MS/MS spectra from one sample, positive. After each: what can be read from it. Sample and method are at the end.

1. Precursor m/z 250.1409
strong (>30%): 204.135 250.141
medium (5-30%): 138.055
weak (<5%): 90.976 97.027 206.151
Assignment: Likely formula C12H21NO3 ([M+Na]+, ion C12H21NNaO3+). (p = 0.82). Retention time: 10.7 min.
Peaks:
  138.055 C7H8NO2+
  204.135 C11H19NNaO+ (CH2O2 lost)
  250.141 precursor

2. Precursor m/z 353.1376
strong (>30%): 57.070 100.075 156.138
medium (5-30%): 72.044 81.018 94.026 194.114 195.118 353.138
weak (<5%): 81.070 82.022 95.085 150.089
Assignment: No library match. Formula candidates: C13H25N2O7S+, score 0.15. Retention time: 10.9 min.

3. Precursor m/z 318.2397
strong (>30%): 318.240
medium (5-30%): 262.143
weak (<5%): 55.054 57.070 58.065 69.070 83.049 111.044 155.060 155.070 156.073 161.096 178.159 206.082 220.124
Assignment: Composition C18H33NNaO2+; not identified further. This ion alone may not settle the call. Retention time: 10.6 min.

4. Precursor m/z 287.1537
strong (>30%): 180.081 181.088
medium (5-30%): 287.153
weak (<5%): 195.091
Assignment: Likely formula C20H18N2 ([M+H]+, ion C20H19N2+). (p = 0.72). Retention time: 11.1 min.
Peaks:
  180.081 C13H10N+
  181.088 C13H11N+•
  195.091 C13H11N2+ (C7H8 lost)
  287.153 precursor

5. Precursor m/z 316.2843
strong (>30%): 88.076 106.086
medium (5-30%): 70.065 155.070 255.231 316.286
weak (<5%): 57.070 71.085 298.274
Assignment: Likely N,N-bis(2-hydroxyethyl)tetradecanamide, CCCCCCCCCCCCCC(=O)N(CCO)CCO or a close isomer (C18H37NO3, [M+H]+). Class: Fatty Acyls. (p = 0.73). Retention time: 10.5 min.
Possible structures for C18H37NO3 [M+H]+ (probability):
  N,N-bis(2-hydroxyethyl)tetradecanamide, CCCCCCCCCCCCCC(=O)N(CCO)CCO 73%
  not listed 27%
Peaks:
  57.070 C4H9+
  70.065 C4H8N+
  88.076 C4H10NO+
  106.086 C4H12NO2+
  255.231 C16H31O2+ (C2H7NO lost)
  316.286 precursor

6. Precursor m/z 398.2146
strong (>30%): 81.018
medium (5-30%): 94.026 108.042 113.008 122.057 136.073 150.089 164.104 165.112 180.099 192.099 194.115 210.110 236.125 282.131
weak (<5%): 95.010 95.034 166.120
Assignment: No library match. Formula candidates: C18H33NNaO7+, score 0.11. Retention time: 10.5 min.

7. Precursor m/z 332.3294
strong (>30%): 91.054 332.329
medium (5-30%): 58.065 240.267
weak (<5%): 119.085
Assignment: Likely Benzyl-dimethyl-tetradecylammonium, CCCCCCCCCCCCCC[N+](C)(C)Cc1ccccc1 or a close isomer (C23H42N, [M]+). (p = 0.80). Retention time: 10.7 min.
Possible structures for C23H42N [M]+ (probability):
  Benzyl-dimethyl-tetradecylammonium, CCCCCCCCCCCCCC[N+](C)(C)Cc1ccccc1 80%
  not listed 20%
Peaks:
  58.065 C3H8N+
  91.054 C7H7+
  119.085 C9H11+
  240.267 C16H34N+ (C7H8 lost)
  332.329 precursor

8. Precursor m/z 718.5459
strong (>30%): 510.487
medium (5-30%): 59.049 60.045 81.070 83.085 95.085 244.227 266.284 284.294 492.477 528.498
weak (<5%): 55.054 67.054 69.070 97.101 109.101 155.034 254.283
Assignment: Likely formula C39H75NO10 ([M+H]+, ion C39H76NO10+). (p = 0.93). Retention time: 10.8 min.
Possible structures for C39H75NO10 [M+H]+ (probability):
  CCCCCCCCCCCCCCCC(O)C(COC1OC(C(=O)OC)C(O)C(O)C1O)NC(=O)C(O)CCCCCCCCCCCC 16%
  not listed 84%
Peaks:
  59.049 C3H7O+
  60.045 C2H6NO+
  81.070 C6H9+
  83.085 C6H11+
  95.085 C7H11+
  244.227 C14H30NO2+
  254.283 C17H36N+
  266.284 C18H36N+
  284.294 C18H38NO+
  492.477 C32H62NO2+
  510.487 C32H64NO3+
  528.498 C32H66NO4+

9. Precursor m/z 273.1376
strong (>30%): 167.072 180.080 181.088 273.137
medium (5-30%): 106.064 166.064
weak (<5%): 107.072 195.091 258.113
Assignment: Best ion formula, uncertain: C19H17N2+. (p = 0.66). Retention time: 10.7 min.
Possible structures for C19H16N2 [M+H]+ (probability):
  N-methyl-N-phenylcarbazol-9-amine, CN(c1ccccc1)n1c2ccccc2c2ccccc21 44%
  not listed 56%
Peaks:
  106.064 C7H8N+
  166.064 C12H8N+
  167.072 C12H9N+•
  180.080 C13H10N+ (C6H7N lost)
  181.088 C13H11N+•
  273.137 precursor

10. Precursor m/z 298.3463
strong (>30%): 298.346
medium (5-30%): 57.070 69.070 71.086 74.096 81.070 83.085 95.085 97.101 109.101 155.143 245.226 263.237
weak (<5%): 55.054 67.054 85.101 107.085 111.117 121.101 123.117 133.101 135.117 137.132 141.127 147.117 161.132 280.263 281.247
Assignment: Best ion formula, uncertain: C20H44N+. Retention time: 10.8 min.

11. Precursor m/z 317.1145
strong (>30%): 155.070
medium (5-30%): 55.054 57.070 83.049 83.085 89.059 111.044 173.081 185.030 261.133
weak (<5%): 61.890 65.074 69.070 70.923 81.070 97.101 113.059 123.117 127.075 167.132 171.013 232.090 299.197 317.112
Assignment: Best ion formula, uncertain: C16H22KO4+. This ion alone may not settle the call. (p = 0.56). Retention time: 10.8 min.
Peaks:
  55.054 C4H7+
  57.070 C4H9+
  83.049 C5H7O+
  83.085 C6H11+
  111.044 C6H7O2+
  127.075 C7H11O2+
  155.070 C8H11O3+
  173.081 C8H13O4+
  317.112 precursor

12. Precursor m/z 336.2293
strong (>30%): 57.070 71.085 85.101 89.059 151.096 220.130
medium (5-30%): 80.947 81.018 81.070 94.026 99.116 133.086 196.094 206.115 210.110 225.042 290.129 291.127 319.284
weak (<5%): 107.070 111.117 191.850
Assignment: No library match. Formula: undetermined. Retention time: 10.9 min.

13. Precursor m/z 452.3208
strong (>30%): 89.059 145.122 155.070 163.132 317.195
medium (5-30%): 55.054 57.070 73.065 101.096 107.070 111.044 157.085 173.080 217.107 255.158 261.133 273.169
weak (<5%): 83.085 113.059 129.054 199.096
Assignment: [M+NH4]+ of C22H42O8, probably Bis[2-(2-butoxyethoxy)ethyl] hexandioate, CCCCOCCOCCOC(=O)CCCCC(=O)OCCOCCOCCCC. (p = 0.71). Retention time: 10.4 min.
Possible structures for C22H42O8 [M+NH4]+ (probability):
  Bis[2-(2-butoxyethoxy)ethyl] hexandioate, CCCCOCCOCCOC(=O)CCCCC(=O)OCCOCCOCCCC 71%
  bis[2-(2-butoxyethoxy)ethyl] 2-propylpropanedioate, CCCCOCCOCCOC(=O)C(CCC)C(=O)OCCOCCOCCCC 3%
  not listed 26%
Peaks:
  55.054 C4H7+
  57.070 C4H9+
  73.065 C4H9O+
  83.085 C6H11+
  89.059 C4H9O2+
  101.096 C6H13O+
  107.070 C4H11O3+
  111.044 C6H7O2+
  145.122 C8H17O2+
  155.070 C8H11O3+
  157.085 C8H13O3+
  163.132 C8H19O3+
  173.080 C8H13O4+
  217.107 C10H17O5+

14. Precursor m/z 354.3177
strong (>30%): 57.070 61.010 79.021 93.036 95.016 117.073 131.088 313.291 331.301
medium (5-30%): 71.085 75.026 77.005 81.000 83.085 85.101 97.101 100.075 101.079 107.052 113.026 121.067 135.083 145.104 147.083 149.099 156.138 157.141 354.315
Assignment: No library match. Formula: undetermined. Retention time: 10.9 min.

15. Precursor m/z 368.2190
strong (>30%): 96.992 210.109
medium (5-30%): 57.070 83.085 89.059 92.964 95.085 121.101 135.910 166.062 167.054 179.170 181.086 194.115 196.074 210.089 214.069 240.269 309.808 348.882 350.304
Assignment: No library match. Formula candidates: C16H35NO6P+, score 0.11. Retention time: 10.9 min.

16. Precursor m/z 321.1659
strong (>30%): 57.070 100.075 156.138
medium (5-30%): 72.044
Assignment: Best ion formula, uncertain: C16H26NaO5+. This spectrum alone may not be enough to confirm it. Retention time: 10.8 min.

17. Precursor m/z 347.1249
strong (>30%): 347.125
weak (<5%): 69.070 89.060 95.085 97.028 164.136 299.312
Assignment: Likely formula C20H20O4 ([M+Na]+, ion C20H20NaO4+). This ion alone may not settle the call. (p = 0.89). Retention time: 10.4 min.
Peaks:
  69.070 C5H9+
  95.085 C7H11+
  97.028 C5H5O2+
  347.125 precursor

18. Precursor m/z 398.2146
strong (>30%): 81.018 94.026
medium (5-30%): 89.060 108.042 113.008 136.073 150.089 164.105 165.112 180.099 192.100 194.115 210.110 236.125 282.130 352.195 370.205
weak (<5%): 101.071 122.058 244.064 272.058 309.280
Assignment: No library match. Formula candidates: C18H33NNaO7+, score 0.09. Retention time: 10.8 min.

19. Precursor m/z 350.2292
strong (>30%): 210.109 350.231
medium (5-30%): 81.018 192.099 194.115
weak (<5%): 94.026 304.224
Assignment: Likely formula C18H33NO4 ([M+Na]+, ion C18H33NNaO4+). (p = 0.76). Retention time: 10.7 min.
Peaks:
  81.018 CH5O4+
  192.099 C9H15NNaO2+
  194.115 C9H17NNaO2+
  210.109 C9H17NNaO3+
  350.231 precursor

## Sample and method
Method: laboratory 16
Run type: blank
Title: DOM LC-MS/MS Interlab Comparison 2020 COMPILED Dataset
